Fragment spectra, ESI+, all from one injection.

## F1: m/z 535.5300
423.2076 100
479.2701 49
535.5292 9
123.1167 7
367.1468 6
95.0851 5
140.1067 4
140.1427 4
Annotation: Small ions: 123.1167 C9H15+, 95.0851 C7H11+. RT = 2570 s

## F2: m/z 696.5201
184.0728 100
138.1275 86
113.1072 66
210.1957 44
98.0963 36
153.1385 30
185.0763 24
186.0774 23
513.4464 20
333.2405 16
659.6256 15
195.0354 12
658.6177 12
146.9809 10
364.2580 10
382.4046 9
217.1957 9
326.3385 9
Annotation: Small ions: 153.1385 C9H17N2+, 138.1275 C9H16N+, 113.1072 C6H13N2+, 98.0963 C6H12N+. RT = 2565 s

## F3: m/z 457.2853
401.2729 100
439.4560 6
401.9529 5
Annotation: Ion formula probably C28H42O3P+. A better scan would help confirm this. Some main peaks are unassigned, so the spectrum may be mixed. RT = 2643 s

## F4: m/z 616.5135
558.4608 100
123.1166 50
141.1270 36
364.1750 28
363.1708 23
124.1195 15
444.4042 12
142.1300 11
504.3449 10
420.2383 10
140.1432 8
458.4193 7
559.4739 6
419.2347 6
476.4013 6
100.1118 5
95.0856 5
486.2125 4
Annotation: Small ions: 140.1432 C9H18N+, 123.1166 C9H15+, 100.1118 C6H14N+, 95.0856 C7H11+. RT = 2594 s

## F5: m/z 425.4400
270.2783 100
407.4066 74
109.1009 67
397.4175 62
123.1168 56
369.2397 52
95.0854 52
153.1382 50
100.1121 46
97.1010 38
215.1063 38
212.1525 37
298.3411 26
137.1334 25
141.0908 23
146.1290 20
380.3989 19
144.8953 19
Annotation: Small ions: 153.1382 C9H17N2+, 146.1290 C6H16N3O+, 123.1168 C9H15+, 109.1009 C8H13+, 100.1121 C6H14N+, 97.1010 C7H13+, 95.0854 C7H11+. RT = 2579 s

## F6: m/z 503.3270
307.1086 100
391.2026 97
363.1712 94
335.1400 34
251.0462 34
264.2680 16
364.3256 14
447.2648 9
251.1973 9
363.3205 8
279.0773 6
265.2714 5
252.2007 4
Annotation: [M+H]+ of C30H47O4P; best candidate, uncertain: bis(2,4-ditert-butylphenyl) ethyl phosphate, CCOP(=O)(Oc1ccc(C(C)(C)C)cc1C(C)(C)C)Oc1ccc(C(C)(C)C)cc1C(C)(C)C. Class: Organic phosphoric acids and derivatives. Confidence 0.63. RT = 2613 s.
Peak assignments: 251.0462: C12H12O4P+ | 279.0773: C14H16O4P+ | 307.1086: C16H20O4P+ | 335.1400: C18H24O4P+ | 363.1712: C20H28O4P+ | 391.2026: C22H32O4P+ | 447.2648: C26H40O4P+
Chance of each structure for C30H47O4P [M+H]+: bis(2,4-ditert-butylphenyl) ethyl phosphate, CCOP(=O)(Oc1ccc(C(C)(C)C)cc1C(C)(C)C)Oc1ccc(C(C)(C)C)cc1C(C)(C)C, p=0.63 | not listed, p=0.37

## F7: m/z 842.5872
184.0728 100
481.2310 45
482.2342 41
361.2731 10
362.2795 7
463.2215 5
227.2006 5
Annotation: Likely the lipid PS 40:3 (C46H84NO10P, [M+H]+). Confidence 0.77. RT = 2635 s.
Peak assignments: 184.0728: C5H15NO4P+ | 227.2006: C14H27O2+ | 361.2731: C23H37O3+ | 362.2795: C19H41NO3P+ | 463.2215: C25H36O6P+

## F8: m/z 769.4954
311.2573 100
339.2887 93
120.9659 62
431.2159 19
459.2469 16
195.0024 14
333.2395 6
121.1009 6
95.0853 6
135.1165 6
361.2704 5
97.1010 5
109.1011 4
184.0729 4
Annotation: Ion formula probably C40H75NaO10P+. Class: Glycerophospholipids. Confidence 0.69. RT = 2648 s.
Peak assignments: 95.0853: C7H11+ | 97.1010: C7H13+ | 109.1011: C8H13+ | 121.1009: C9H13+ | 135.1165: C10H15+ | 195.0024: C3H9NaO6P+ | 311.2573: C19H35O3+ | 333.2395: C19H34NaO3+ | 339.2887: C21H39O3+ | 361.2704: C21H38NaO3+

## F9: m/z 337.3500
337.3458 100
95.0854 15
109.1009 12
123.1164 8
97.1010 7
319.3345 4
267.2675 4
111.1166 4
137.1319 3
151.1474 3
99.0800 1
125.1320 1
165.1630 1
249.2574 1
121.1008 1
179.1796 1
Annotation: Small ions: 137.1319 C10H17+, 125.1320 C9H17+, 123.1164 C9H15+, 111.1166 C8H15+, 109.1009 C8H13+, 97.1010 C7H13+, 95.0854 C7H11+. RT = 2655 s

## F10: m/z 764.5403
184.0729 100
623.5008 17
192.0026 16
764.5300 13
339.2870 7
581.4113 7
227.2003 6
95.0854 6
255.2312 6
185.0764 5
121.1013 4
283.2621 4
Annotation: Likely the lipid PS 34:0 (C40H78NO10P, [M+H]+). Confidence 0.72. RT = 2643 s.
Peak assignments: 95.0854: C7H11+ | 121.1013: C9H13+ | 184.0729: C5H15NO4P+ | 227.2003: C14H27O2+ | 255.2312: C16H31O2+ | 283.2621: C18H35O2+ | 339.2870: C21H39O3+ | 623.5008: C34H72O7P+

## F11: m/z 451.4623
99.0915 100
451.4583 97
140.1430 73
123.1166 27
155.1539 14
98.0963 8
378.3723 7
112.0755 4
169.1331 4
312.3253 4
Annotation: Ion formula probably C29H59N2O+. Confidence 0.61. RT = 2653 s.
Peak assignments: 98.0963: C6H12N+ | 99.0915: C5H11N2+ | 112.0755: C6H10NO+ | 123.1166: C9H15+ | 140.1430: C9H18N+ | 155.1539: C9H19N2+ | 169.1331: C9H17N2O+ | 312.3253: C20H42NO+ | 378.3723: C25H48NO+ | 451.4583: C29H59N2O+ precursor
Chance of each structure for C29H58N2O [M+H]+: CCCCCCCCCCCCCCCCCCCC(=O)NC1CC(C)(C)NC(C)(C)C1 (in silico), p=0.16 | not listed, p=0.84

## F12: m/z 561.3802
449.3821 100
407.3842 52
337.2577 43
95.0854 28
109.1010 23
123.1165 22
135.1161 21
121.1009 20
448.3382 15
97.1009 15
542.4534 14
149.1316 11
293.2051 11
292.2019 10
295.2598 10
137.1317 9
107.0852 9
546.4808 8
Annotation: Small ions: 149.1316 C11H17+, 137.1317 C10H17+, 135.1161 C10H15+, 123.1165 C9H15+, 121.1009 C9H13+, 109.1010 C8H13+, 107.0852 C8H11+, 97.1009 C7H13+, 95.0854 C7H11+. RT = 2618 s

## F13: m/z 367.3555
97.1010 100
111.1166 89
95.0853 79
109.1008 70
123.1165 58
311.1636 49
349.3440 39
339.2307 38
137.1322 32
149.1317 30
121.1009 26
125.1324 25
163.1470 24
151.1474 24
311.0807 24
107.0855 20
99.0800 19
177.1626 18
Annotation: A weak lead: FA 24:1, C24H46O2, [M+H]+. A better scan would help confirm this. Confidence 0.53. RT = 2570 s.
Peak assignments: 95.0853: C7H11+ | 97.1010: C7H13+ | 99.0800: C6H11O+ | 107.0855: C8H11+ | 109.1008: C8H13+ | 111.1166: C8H15+ | 121.1009: C9H13+ | 123.1165: C9H15+ | 125.1324: C9H17+ | 137.1322: C10H17+ | 149.1317: C11H17+ | 151.1474: C11H19+ | 163.1470: C12H19+ | 177.1626: C13H21+ | 349.3440: C24H45O+

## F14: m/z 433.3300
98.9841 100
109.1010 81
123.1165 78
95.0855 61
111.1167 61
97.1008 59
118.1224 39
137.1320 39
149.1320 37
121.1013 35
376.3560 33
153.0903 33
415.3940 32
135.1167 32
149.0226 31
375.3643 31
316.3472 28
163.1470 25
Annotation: Ion formula probably C27H45O4+. Confidence 0.57. RT = 2597 s.
Peak assignments: 95.0855: C7H11+ | 97.1008: C7H13+ | 109.1010: C8H13+ | 111.1167: C8H15+ | 121.1013: C9H13+ | 123.1165: C9H15+ | 135.1167: C10H15+ | 137.1320: C10H17+ | 149.0226: C8H5O3+ | 149.1320: C11H17+ | 153.0903: C9H13O2+ | 163.1470: C12H19+

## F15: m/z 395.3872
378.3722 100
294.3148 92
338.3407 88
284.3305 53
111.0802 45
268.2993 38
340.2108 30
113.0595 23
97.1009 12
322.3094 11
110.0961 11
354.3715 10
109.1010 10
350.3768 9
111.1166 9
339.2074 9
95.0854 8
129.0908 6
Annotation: Small ions: 111.1166 C8H15+, 110.0961 C7H12N+, 109.1010 C8H13+, 97.1009 C7H13+, 95.0854 C7H11+. RT = 2654 s

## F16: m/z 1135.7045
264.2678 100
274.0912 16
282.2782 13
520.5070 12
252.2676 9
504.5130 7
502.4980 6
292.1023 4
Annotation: [M+H-H2O]+ of C57H104N2O21; a weak lead is GM3 d18:1/16:0, CCCCCCCCCCCCCC=CC(O)C(COC1OC(CO)C(OC2OC(CO)C(O)C(OC3(C(=O)O)CC(O)C(NC(C)=O)C(C(O)C(O)CO)O3)C2O)C(O)C1O)NC(=O)CCCCCCCCCCCCCCC or something close to it. Class: Sphingolipids. Confidence 0.51. RT = 2608 s.
Peak assignments: 252.2676: C17H34N+ | 264.2678: C18H34N+ | 274.0912: C11H16NO7+ | 282.2782: C18H36NO+ | 292.1023: C11H18NO8+ | 502.4980: C34H64NO+ | 504.5130: C34H66NO+
Chance of each structure for C57H104N2O21 [M+H-H2O]+: GM3 d18:1/16:0, CCCCCCCCCCCCCC=CC(O)C(COC1OC(CO)C(OC2OC(CO)C(O)C(OC3(C(=O)O)CC(O)C(NC(C)=O)C(C(O)C(O)CO)O3)C2O)C(O)C1O)NC(=O)CCCCCCCCCCCCCCC, p=0.30 | not listed, p=0.70

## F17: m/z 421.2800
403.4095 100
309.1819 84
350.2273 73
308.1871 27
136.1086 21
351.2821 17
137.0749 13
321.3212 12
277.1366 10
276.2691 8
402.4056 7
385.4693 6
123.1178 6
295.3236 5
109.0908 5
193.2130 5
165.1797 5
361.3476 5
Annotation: Ion formula probably C27H37N2O2+. A better scan would help confirm this. RT = 2579 s

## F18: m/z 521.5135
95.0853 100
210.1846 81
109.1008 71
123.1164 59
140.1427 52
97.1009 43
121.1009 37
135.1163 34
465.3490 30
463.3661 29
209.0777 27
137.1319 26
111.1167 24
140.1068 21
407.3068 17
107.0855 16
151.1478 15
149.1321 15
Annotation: Small ions: 151.1478 C11H19+, 149.1321 C11H17+, 140.1427 C9H18N+, 137.1319 C10H17+, 135.1163 C10H15+, 123.1164 C9H15+, 121.1009 C9H13+, 111.1167 C8H15+, 109.1008 C8H13+, 107.0855 C8H11+, 97.1009 C7H13+, 95.0853 C7H11+. Candidate ion formulas, none certain: C32H65N4O+, score 0.12. RT = 2571 s

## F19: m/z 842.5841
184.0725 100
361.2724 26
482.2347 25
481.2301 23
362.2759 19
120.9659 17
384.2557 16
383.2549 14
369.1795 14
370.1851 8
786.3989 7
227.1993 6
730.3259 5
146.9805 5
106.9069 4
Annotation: Ion formula probably C46H85NO10P+. Confidence 0.51. RT = 2575 s.
Peak assignments: 184.0725: C5H15NO4P+ | 227.1993: C14H27O2+ | 361.2724: C23H37O3+ | 369.1795: C19H30O5P+ | 370.1851: C18H28NO7+

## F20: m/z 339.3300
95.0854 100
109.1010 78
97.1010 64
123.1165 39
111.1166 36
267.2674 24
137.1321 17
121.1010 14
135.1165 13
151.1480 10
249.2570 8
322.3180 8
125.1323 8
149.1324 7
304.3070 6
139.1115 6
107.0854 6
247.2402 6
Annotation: Small ions: 137.1321 C10H17+, 135.1165 C10H15+, 125.1323 C9H17+, 123.1165 C9H15+, 121.1010 C9H13+, 111.1166 C8H15+, 109.1010 C8H13+, 107.0854 C8H11+, 97.1010 C7H13+, 95.0854 C7H11+. RT = 2597 s

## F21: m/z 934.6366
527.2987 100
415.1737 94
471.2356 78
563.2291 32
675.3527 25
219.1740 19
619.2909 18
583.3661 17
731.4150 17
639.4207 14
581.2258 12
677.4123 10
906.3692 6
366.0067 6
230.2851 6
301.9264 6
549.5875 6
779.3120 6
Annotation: [M+NH4]+ of C56H84O10; best candidate, uncertain: CC(C)(C)c1cc(CCC(=O)OCC(CO)(COC(=O)CCc2cc(C(C)(C)C)c(O)c(C(C)(C)C)c2)COC(=O)CCc2cc(C(C)(C)C)c(O)c(C(C)(C)C)c2)cc(C(C)(C)C)c1O. Confidence 0.68. RT = 2611 s.
Peak assignments: 219.1740: C15H23O+ | 415.1737: C23H27O7+ | 471.2356: C27H35O7+ | 527.2987: C31H43O7+ | 583.3661: C38H49NO4+• | 639.4207: C39H59O7+
Chance of each structure for C56H84O10 [M+NH4]+: CC(C)(C)c1cc(CCC(=O)OCC(CO)(COC(=O)CCc2cc(C(C)(C)C)c(O)c(C(C)(C)C)c2)COC(=O)CCc2cc(C(C)(C)C)c(O)c(C(C)(C)C)c2)cc(C(C)(C)C)c1O, p=0.68 | not listed, p=0.32

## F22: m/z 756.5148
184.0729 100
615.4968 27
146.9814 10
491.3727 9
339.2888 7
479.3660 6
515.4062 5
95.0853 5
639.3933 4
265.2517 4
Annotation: Ion formula probably C41H75NO9P+. Class: Glycerophospholipids. Confidence 0.82. RT = 2649 s.
Peak assignments: 95.0853: C7H11+ | 184.0729: C5H15NO4P+ | 265.2517: C18H33O+ | 339.2888: C21H39O3+ | 479.3660: C29H52O3P+ | 491.3727: C30H51O5+ | 515.4062: C33H55O4+ | 615.4968: C39H67O5+

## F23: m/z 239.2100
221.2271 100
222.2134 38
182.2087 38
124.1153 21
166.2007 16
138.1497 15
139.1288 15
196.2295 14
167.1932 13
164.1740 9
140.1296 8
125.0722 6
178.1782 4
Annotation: The ion is C14H27N2O+. A better scan would help confirm this. Some main peaks are unassigned, so the spectrum may be mixed. RT = 2608 s

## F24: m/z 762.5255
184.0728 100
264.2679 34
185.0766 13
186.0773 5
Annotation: Ion C40H77NO10P+, likely [M+H]+ of C40H76NO10P; structure open. Class: Glycerophospholipids. Confidence 0.94. RT = 2637 s.
Peak assignments: 184.0728: C5H15NO4P+ | 264.2679: C18H34N+

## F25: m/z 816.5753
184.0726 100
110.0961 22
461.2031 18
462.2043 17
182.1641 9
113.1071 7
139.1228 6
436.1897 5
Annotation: Small ions: 139.1228 C8H15N2+, 113.1071 C6H13N2+, 110.0961 C7H12N+. RT = 2601 s

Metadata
Species: Homo sapiens
Instrument: LTQ Orbitrap Velos
Study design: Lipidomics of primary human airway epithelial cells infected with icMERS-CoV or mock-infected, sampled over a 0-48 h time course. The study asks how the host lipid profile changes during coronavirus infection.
Run details: time: 0 h; material: primary human airway epithelial cells; treatment: mock infection; method: lipidomics LC-MS/MS positive mode, HSS T3 column, LTQ Orbitrap Velos
Dataset: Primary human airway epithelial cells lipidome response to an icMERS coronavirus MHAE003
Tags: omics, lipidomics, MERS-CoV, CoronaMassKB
